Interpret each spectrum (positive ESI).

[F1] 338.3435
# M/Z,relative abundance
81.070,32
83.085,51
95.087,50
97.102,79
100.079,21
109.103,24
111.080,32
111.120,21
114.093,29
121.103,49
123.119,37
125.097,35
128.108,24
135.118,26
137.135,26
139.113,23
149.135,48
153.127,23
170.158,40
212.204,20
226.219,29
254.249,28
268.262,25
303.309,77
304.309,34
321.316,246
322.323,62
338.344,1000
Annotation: A weak lead: FA 22:1 amide, C22H43NO, [M+H]+. Retention 6.0 min.
Annotated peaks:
338.344 C22H44NO+ (precursor)
321.316 C22H41O+ loss of NH3
268.262 C17H34NO+ loss of C5H10
254.249 C16H32NO+ loss of C6H12
153.127 C10H17O+
139.113 C9H15O+
135.118 C10H15+
128.108 C7H14NO+
125.097 C8H13O+
123.119 C9H15+
114.093 C6H12NO+
111.080 C7H11O+
97.102 C7H13+
95.087 C7H11+
83.085 C6H11+
81.070 C6H9+

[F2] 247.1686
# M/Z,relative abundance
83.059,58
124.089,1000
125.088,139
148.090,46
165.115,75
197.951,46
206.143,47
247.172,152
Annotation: Ion formula probably C12H19N6+. This scan alone may not settle the call. Retention 6.0 min.
Annotated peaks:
165.115 C8H13N4+ loss of C4H6N2
124.089 C6H10N3+
83.059 C4H7N2+

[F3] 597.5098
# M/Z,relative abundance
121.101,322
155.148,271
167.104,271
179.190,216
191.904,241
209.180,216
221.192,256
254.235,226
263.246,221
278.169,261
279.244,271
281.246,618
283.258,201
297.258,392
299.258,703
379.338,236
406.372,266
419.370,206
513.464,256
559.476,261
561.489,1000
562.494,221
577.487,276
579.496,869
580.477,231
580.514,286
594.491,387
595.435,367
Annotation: Ion formula probably C36H69O6+. Retention 6.0 min.

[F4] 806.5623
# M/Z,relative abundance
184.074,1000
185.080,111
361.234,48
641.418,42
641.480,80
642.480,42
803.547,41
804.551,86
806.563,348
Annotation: A weak lead: PC 38:6, C46H80NO8P, [M+H]+. This scan alone may not settle the call. Retention 6.0 min.
Annotated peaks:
806.563 C46H81NO8P+ (precursor)
641.418 C35H62O8P+
361.234 C22H33O4+

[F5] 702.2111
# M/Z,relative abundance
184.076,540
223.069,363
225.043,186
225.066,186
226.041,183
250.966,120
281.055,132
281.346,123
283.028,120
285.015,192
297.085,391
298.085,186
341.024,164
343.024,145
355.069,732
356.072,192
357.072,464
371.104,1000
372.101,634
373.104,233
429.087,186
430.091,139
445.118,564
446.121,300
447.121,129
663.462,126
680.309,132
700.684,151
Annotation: Likely siloxane background ion. Retention 6.0 min.

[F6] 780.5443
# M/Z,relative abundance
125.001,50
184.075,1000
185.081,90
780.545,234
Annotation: A weak lead: PC 36:5, C44H78NO8P, [M+H]+. This scan alone may not settle the call. Retention 6.0 min.
Annotated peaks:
780.545 C44H79NO8P+ (precursor)
125.001 C2H6O4P+

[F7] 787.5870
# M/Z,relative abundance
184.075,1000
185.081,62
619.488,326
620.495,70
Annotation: Ion formula probably C43H84N2O8P+. This scan alone may not settle the call. Retention 6.0 min.

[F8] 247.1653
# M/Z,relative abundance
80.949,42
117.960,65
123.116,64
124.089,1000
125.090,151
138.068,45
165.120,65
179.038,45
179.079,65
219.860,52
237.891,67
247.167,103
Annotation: Ion formula probably C11H23N2O4+. Retention 6.1 min.
Annotated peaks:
247.167 C11H23N2O4+ (precursor)
123.116 C9H15+

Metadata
Source: Homo sapiens
Acquired on: maXis
Study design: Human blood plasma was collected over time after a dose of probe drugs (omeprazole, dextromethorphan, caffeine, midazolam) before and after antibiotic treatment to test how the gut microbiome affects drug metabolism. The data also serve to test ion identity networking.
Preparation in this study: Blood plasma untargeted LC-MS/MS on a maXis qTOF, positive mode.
Clinical group: after antibiotics
Time: 060 min after dosing
Material: blood plasma
Treatment: probe drugs (omeprazole, dextromethorphan, caffeine, midazolam)
Method: LC-MS/MS positive mode maXis
Dataset: INN - Drug Metabolism Blood
MassIVE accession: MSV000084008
